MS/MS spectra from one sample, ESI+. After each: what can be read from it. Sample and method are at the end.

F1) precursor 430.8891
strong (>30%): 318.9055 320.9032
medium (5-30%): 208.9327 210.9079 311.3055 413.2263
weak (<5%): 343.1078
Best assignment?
Likely inorganic or metal-containing ion. A better scan would help confirm this. Estimated probability 0.78. RT 1649 s.

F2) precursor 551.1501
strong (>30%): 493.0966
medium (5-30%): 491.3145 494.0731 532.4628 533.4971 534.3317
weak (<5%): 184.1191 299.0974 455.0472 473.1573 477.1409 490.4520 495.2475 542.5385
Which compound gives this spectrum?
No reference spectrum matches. Candidate ion formulas, none certain: C24H27N2O13+ (45% of fragment height). RT 1516 s.

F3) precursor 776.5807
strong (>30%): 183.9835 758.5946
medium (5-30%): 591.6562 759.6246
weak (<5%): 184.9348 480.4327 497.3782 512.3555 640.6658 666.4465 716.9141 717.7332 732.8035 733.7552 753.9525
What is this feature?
Best ion formula, uncertain: C42H83NO9P+. This ion alone may not settle the call. RT 2253 s.

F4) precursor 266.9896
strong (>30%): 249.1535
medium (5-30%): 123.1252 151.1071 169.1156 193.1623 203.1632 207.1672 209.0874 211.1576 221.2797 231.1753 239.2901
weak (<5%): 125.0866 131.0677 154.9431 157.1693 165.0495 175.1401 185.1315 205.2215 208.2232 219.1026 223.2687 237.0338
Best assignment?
Likely inorganic or metal-containing ion. A better scan would help confirm this. Estimated probability 0.78. RT 1954 s.

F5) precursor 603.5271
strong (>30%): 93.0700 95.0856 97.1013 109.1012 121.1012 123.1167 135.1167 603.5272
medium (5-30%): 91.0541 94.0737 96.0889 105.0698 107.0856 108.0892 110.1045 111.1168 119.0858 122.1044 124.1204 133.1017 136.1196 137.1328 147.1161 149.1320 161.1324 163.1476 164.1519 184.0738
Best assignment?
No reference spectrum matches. No confident formula. Low-mass fragments fit 163.1476 C12H19+, 161.1324 C12H17+, 149.1320 C11H17+, 147.1161 C11H15+, 137.1328 C10H17+, 135.1167 C10H15+, 133.1017 C10H13+, 123.1167 C9H15+, 121.1012 C9H13+, 119.0858 C9H11+, 111.1168 C8H15+, 109.1012 C8H13+, 107.0856 C8H11+, 105.0698 C8H9+, 97.1013 C7H13+, 95.0856 C7H11+, 93.0700 C7H9+, 91.0541 C7H7+. RT 2517 s.

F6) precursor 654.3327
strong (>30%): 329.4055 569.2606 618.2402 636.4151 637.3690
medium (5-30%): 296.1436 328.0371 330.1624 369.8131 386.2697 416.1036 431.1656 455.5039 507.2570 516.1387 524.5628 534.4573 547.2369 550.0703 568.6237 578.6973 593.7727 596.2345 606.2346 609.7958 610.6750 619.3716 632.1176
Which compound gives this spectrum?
Best ion formula, uncertain: C33H54NO8P2+. This ion alone may not settle the call. RT 1774 s.

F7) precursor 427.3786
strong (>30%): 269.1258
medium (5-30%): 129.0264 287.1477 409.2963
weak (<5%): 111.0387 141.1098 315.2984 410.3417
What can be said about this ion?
Ion formula C26H51O4+; adduct and structure open. A better scan would help confirm this. Some main peaks are unassigned, so the spectrum may be mixed. RT 2155 s.

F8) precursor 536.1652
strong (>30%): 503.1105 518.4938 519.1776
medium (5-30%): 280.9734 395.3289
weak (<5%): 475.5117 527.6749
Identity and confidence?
Likely siloxane background ion. A better scan would help confirm this. Estimated probability 0.93. RT 1729 s.

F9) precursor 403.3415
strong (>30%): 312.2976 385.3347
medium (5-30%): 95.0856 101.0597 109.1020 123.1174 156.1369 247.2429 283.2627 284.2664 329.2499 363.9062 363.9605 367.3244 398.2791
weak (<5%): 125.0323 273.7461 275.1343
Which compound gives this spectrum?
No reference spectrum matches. No confident formula. Low-mass fragments fit 123.1174 C9H15+, 109.1020 C8H13+, 95.0856 C7H11+. RT 1620 s.

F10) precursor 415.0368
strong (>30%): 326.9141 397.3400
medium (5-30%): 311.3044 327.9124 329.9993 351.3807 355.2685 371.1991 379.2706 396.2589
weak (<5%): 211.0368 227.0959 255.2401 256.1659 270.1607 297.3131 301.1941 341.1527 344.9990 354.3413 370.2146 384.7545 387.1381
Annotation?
Best ion formula, uncertain: C23H12O6P+. May be an in-source fragment. RT 1395 s.

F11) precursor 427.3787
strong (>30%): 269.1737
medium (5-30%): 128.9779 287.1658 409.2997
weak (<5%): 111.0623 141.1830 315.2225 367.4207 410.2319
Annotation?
Ion formula C26H51O4+; adduct and structure open. A better scan would help confirm this. Some main peaks are unassigned, so the spectrum may be mixed. RT 1611 s.

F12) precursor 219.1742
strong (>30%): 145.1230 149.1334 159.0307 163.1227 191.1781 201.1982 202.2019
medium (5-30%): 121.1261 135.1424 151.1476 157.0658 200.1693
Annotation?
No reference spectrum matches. No confident formula. Losses from the precursor: CO to 191.1781. Low-mass fragments fit 163.1227 C10H15N2+, 151.1476 C11H19+, 149.1334 C11H17+. RT 1748 s.

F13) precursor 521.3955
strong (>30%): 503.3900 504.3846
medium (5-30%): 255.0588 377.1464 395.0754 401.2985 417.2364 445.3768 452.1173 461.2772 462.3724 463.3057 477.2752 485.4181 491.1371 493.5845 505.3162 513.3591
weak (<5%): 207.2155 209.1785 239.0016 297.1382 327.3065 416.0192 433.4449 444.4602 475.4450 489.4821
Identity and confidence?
Best ion formula, uncertain: C30H53N2O5+. RT 1501 s.

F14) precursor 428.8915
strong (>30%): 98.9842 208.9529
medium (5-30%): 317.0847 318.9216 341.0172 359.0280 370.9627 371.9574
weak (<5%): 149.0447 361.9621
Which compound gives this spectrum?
[M+H]+ of C9H15Cl6O4P; probably Tris(1,3-dichloro-2-propyl) phosphate, O=P(OC(CCl)CCl)(OC(CCl)CCl)OC(CCl)CCl or a near isomer. Estimated probability 0.77. RT 1752 s.
Peaks: 208.9529 = C3H8Cl2O4P+
Candidates for C9H15Cl6O4P [M+H]+, with the chance of each: 0.40 Tris(1,3-dichloro-2-propyl) phosphate, O=P(OC(CCl)CCl)(OC(CCl)CCl)OC(CCl)CCl; 0.60 other

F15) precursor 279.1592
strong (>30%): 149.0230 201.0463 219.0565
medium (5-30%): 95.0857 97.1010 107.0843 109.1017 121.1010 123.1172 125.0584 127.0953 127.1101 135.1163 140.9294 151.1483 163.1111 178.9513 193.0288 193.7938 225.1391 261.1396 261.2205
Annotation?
Ion C16H23O4+, likely [M+H]+ of C16H22O4; structure open. Likely class: Benzene and substituted derivatives. Estimated probability 0.95. RT 1423 s.
Peaks: 95.0857 = C7H11+; 97.1010 = C7H13+; 109.1017 = C8H13+; 121.1010 = C9H13+; 123.1172 = C9H15+; 135.1163 = C10H15+; 149.0230 = C8H5O3+; 151.1483 = C11H19+; 163.1111 = C11H15O+
Candidates for C16H22O4 [M+H]+, with the chance of each: 0.30 Dibutyl phthalate, CCCCOC(=O)c1ccccc1C(=O)OCCCC; 0.07 Diisobutyl phthalate, CC(C)COC(=O)c1ccccc1C(=O)OCC(C)C; 0.63 other

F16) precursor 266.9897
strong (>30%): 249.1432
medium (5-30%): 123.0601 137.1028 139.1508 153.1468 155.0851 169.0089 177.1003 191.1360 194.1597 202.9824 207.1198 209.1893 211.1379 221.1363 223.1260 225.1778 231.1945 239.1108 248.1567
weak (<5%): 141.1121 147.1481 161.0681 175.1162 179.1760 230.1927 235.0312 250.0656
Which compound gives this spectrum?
Likely inorganic or metal-containing ion. A better scan would help confirm this. Estimated probability 0.78. RT 1705 s.

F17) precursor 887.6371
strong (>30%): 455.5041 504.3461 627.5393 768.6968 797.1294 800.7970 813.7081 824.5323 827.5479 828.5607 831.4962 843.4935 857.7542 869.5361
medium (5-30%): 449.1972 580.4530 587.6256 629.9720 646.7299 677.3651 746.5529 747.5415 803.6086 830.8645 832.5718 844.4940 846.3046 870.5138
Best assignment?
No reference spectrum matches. No confident formula. Losses from the precursor: C3H9N to 828.5607. RT 2269 s.

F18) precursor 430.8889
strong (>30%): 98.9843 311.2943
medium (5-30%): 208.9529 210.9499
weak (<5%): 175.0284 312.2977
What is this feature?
Likely inorganic or metal-containing ion. Estimated probability 0.80. RT 1446 s.

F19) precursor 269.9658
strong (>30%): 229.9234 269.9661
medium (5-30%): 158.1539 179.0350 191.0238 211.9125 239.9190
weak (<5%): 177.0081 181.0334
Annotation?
Likely inorganic or metal-containing ion. Estimated probability 0.80. RT 1908 s.

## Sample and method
Organism: Homo sapiens
MS platform: LTQ Orbitrap Velos
Study design: Human Calu-3 lung cells were infected with pandemic H1N1 influenza virus (Cal04) or mock-infected, and lipids were profiled over a time course. Five biological replicates per condition and time point were collected.
Sample: treatment: pandemic H1N1 influenza virus (Cal04); strain: Calu-3; extract: MPLEx chloroform/methanol, organic phase (lipids); material: cultured lung cells, lipid extract; time: 48 h; method: lipidomics LC-MS/MS, positive mode, C18 column, LTQ Orbitrap Velos
Project: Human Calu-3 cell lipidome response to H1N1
